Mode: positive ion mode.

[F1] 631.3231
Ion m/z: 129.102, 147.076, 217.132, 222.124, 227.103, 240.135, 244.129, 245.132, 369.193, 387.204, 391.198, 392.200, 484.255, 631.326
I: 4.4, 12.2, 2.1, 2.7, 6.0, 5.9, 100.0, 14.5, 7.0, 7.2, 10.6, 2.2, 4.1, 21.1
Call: Ion C26H47N8O8S+, likely [M+H]+ of C26H46N8O8S; structure open. A better scan would help confirm this. (p = 0.89). tR 180 s.
Fragment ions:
129.102: C6H13N2O+
147.076: C5H11N2O3+
631.326: C26H47N8O8S+ (precursor)

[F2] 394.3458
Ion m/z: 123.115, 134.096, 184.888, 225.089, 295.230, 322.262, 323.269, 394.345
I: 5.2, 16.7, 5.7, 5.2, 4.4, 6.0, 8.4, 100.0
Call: [M+H]+ of C28H43N, probably DODPA, CC(C)(C)CC(C)(C)c1ccc(Nc2ccc(C(C)(C)CC(C)(C)C)cc2)cc1. A better scan would help confirm this. (p = 0.78). tR 413 s.
Ranked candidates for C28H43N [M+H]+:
DODPA, CC(C)(C)CC(C)(C)c1ccc(Nc2ccc(C(C)(C)CC(C)(C)C)cc2)cc1: 0.78
none of these: 0.22
Fragment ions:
123.115: C9H15+
134.096: C9H12N+
323.269: C24H35+ (C4H9N lost)
394.345: C28H44N+ (precursor)

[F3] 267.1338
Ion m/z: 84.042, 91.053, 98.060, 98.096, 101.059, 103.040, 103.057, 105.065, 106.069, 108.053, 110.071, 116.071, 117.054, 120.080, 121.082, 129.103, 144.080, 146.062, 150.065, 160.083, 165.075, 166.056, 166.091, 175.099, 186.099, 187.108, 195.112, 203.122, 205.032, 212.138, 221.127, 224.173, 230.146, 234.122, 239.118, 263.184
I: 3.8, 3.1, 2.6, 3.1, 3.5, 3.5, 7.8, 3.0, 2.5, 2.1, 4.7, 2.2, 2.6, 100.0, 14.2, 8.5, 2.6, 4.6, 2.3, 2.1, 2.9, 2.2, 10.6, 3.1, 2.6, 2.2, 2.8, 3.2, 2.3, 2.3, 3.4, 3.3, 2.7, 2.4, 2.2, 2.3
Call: Ion C13H19N2O4+, likely [M+H]+ of C13H18N2O4; structure open. Class: Carboxylic acids and derivatives. (p = 0.83). tR 60 s.
Fragment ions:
120.080: C8H10N+
129.103: C6H13N2O+

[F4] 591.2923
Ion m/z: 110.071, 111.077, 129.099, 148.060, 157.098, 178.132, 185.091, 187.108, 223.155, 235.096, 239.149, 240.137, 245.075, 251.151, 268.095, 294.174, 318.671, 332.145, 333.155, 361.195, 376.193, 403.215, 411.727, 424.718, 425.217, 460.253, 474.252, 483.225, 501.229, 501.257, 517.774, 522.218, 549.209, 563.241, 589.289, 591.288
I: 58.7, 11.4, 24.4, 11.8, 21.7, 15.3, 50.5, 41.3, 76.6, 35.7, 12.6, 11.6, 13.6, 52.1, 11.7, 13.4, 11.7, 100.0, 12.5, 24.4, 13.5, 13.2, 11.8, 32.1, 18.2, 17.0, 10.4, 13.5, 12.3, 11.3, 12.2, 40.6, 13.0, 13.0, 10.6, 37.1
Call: No confident formula. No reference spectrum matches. tR 121 s.

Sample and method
Organism or sample type: Staphylococcus aureus
MS platform: impact
Study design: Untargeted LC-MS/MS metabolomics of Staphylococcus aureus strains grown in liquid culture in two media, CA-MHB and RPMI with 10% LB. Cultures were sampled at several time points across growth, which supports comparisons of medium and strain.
Strain: TCH1516
Medium: RPMI + 10% LB
Time: 0.5 h
Method: positive polarity, MS2
Title: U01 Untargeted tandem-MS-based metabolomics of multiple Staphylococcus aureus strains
